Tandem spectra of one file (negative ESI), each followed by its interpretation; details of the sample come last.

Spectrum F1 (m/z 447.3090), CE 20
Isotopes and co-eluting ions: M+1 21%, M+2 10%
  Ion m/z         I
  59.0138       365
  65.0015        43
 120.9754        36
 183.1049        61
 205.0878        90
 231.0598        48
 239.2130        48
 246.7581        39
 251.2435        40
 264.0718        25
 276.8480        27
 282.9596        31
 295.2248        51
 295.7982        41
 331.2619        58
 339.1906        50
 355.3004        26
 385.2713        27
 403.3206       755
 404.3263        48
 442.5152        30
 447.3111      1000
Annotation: Fragments with one fitting formula: 59.0138 C2H3O2-. Tentative formulas, best first: C27H43O5- (score 0.15, explains 31%). Retention 100 s.

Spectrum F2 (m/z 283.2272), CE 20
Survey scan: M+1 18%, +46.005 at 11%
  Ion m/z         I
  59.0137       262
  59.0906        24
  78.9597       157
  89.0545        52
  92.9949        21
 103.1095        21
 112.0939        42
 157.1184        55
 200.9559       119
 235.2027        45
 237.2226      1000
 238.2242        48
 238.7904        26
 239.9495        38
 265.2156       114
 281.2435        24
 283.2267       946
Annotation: Ion formula probably C17H31O3-. This scan alone may not settle the call. Retention 102 s.
Peaks: 59.0137 C2H3O2-; 237.2226 C16H29O- loss of CH2O2; 265.2156 C17H29O2- loss of H2O; 283.2267 C17H31O3- (precursor)

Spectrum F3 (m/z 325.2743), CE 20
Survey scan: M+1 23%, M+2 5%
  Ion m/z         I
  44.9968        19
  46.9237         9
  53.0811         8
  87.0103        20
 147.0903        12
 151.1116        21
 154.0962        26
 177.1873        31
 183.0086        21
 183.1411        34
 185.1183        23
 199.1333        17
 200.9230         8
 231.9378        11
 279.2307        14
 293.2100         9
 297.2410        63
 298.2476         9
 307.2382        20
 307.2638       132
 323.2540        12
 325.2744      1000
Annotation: The ion is C20H37O3-. Retention 103 s.

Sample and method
Study organism: Mesocricetus auratus
MS platform: Agilent 6545 QTOF
Study design: Untargeted lipidomics of Syrian hamster brain across hibernation stages: torpor, arousal and euthermic control. The study uses iterative MS/MS to annotate brain lipids and re-identify a methylated lysophosphatidic acid that increases in torpor.
Run details: chromatography: Reversed phase; Agilent InfinityLab Poroshell 120 EC-C18 (100 x 3mm,2.7um); material: Brain
Data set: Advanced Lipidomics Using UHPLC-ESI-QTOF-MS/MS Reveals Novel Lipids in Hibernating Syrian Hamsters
